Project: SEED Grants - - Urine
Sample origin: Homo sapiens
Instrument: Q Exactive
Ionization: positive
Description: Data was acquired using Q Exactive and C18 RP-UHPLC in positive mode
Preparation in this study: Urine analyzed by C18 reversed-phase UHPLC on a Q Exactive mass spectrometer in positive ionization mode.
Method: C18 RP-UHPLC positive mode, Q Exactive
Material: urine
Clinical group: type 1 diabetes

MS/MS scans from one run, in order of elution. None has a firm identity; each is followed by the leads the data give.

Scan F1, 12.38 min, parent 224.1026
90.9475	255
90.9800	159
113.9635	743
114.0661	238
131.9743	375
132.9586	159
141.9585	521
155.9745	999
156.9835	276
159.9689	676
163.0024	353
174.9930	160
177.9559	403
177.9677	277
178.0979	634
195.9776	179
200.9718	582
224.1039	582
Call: Ion formula probably C10H14N3O3+. This spectrum alone may not be enough to confirm it. Much of the strong signal is not assigned to this ion.

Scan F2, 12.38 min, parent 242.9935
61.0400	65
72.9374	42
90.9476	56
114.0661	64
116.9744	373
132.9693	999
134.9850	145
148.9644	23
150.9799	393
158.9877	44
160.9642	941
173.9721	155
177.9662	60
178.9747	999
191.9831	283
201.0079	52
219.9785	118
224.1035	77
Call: Likely inorganic or metal-containing ion.

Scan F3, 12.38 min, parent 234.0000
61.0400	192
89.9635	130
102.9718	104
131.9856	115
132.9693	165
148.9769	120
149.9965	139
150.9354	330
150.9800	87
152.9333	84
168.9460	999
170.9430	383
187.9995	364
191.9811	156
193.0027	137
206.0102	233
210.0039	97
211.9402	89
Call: Likely inorganic or metal-containing ion.
